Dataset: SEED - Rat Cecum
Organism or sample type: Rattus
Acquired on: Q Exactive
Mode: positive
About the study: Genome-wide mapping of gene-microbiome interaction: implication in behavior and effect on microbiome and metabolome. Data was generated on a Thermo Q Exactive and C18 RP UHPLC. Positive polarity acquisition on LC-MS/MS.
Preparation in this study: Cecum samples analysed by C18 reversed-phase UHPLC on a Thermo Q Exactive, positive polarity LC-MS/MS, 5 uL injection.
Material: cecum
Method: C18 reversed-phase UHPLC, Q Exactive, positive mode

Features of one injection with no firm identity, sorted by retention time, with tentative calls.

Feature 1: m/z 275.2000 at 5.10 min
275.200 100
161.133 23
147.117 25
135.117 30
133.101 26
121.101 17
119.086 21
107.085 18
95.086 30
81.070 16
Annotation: By mass alone: 161.133 C12H17+, 147.117 C11H15+, 135.117 C10H15+, 133.101 C10H13+, 121.101 C9H13+, 119.086 C9H11+, 107.085 C8H11+, 95.086 C7H11+, 81.070 C6H9+.

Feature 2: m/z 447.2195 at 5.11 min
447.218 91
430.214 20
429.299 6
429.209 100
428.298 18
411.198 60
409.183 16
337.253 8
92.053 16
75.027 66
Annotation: Neutral losses: H2O to 429.209, 2 H2O to 411.198.

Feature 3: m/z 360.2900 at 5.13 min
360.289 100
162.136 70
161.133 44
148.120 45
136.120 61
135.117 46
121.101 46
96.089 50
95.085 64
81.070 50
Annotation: Tentative composition C23H38NO2+. This scan alone may not settle the call.

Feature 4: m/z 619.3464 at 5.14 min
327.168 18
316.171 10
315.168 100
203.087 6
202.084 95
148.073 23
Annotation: [M+Na]+ of C33H48N4O6, probably Stercobilinogen, CCC1C(=O)NC(Cc2[nH]c(Cc3[nH]c(CC4NC(=O)C(C)C4CC)c(C)c3CCC(=O)O)c(CCC(=O)O)c2C)C1C.
Peak formulas, by exact mass: m/z 148.073 C7H11NNaO+; m/z 202.084 C10H13NNaO2+
Chance of each structure for C33H48N4O6 [M+Na]+: 0.77 Stercobilinogen, CCC1C(=O)NC(Cc2[nH]c(Cc3[nH]c(CC4NC(=O)C(C)C4CC)c(C)c3CCC(=O)O)c(CCC(=O)O)c2C)C1C; 0.23 none of these

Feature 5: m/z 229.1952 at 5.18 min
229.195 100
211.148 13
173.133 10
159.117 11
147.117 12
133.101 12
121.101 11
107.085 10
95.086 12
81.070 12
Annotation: Composition C17H25+; not identified further.
Peak formulas, by exact mass: m/z 81.070 C6H9+; m/z 95.086 C7H11+; m/z 107.085 C8H11+; m/z 121.101 C9H13+; m/z 133.101 C10H13+ (loss of C7H12); m/z 147.117 C11H15+ (loss of C6H10); m/z 159.117 C12H15+ (loss of C5H10); m/z 173.133 C13H17+ (loss of C4H8); m/z 229.195 C17H25+ precursor

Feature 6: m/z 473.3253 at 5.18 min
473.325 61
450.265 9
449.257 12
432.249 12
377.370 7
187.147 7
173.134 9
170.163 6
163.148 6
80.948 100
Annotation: Composition C29H45O5+; not identified further. This scan alone may not settle the call. Some main peaks are unassigned, so the spectrum may be mixed.

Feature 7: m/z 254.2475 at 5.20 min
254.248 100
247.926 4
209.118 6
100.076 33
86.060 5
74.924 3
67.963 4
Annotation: Tentative composition C16H32NO+.
Peak formulas, by exact mass: m/z 86.060 C4H8NO+; m/z 100.076 C5H10NO+; m/z 254.248 C16H32NO+ precursor

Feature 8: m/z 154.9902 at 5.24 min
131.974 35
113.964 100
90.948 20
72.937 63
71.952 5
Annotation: Reads as inorganic or metal-containing ion.
